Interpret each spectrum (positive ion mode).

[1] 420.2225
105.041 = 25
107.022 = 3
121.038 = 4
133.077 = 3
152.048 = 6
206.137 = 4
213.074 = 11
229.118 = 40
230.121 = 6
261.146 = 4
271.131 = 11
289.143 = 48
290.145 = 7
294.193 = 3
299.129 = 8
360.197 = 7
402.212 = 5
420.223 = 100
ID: Precursor loses H2O to 402.212. Small ions: 133.077 C8H9N2+. No formula scored well. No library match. Observed at 24 s.

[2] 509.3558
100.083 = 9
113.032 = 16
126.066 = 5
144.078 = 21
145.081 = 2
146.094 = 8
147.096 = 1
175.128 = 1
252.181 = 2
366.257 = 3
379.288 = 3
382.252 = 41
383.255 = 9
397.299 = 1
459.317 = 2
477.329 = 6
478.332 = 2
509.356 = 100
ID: Precursor loses CH4O to 477.329. Small ions: 126.066 C5H8N3O+. No formula scored well. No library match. Observed at 47 s.

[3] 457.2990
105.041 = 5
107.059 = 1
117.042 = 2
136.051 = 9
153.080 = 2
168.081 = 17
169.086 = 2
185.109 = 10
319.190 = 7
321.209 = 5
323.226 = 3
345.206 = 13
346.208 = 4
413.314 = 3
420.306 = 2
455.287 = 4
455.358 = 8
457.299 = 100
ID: No formula scored well. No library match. Observed at 179 s.

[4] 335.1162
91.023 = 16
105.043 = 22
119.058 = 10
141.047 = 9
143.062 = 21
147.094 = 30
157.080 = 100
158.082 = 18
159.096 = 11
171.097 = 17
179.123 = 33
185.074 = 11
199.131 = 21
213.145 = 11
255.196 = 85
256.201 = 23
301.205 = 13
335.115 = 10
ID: No formula scored well. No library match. Observed at 181 s.

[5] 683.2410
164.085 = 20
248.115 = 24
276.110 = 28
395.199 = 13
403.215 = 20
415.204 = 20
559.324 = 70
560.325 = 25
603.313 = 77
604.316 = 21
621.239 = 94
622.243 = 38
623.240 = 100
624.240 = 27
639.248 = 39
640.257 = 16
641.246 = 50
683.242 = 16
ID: Precursor loses CO2 to 639.248. No formula scored well. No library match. Observed at 199 s.

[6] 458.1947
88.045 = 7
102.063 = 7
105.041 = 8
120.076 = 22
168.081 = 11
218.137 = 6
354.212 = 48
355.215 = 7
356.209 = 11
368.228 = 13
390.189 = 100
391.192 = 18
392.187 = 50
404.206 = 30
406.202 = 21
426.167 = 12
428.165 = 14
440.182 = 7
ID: Precursor loses CH4O to 426.167. Small ions: 168.081 C12H10N+. No formula scored well. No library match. Observed at 213 s.

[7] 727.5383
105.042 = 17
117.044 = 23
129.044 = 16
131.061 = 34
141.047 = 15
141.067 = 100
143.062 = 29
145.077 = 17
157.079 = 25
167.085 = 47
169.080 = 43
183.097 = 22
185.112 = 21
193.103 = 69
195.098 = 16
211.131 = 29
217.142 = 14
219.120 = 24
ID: Small ions: 131.061 C8H7N2+, 129.044 C8H5N2+. No formula scored well. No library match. Observed at 250 s.

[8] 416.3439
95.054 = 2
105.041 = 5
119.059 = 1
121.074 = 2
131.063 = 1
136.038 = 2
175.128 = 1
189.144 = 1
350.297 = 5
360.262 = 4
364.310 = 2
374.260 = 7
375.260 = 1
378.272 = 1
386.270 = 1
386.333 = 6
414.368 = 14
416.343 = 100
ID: Precursor loses CH2O to 386.333. No formula scored well. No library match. Observed at 322 s.

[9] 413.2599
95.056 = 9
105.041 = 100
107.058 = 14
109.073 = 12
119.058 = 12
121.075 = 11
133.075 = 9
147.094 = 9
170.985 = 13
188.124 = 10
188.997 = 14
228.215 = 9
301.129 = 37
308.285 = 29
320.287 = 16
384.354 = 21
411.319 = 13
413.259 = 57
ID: No formula scored well. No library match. Observed at 361 s.

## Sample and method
Sample origin: Moorena bouillonii
MS platform: impact HD
Sample: material: cyanobacterial biomass; extract: dichloromethane-methanol (2:1); setting: Guam; shrimp association: shrimp; latitude and longitude as deposited: 13.60 N, 144.84 E
Data set: Moorena bouillonii extracts
Accession: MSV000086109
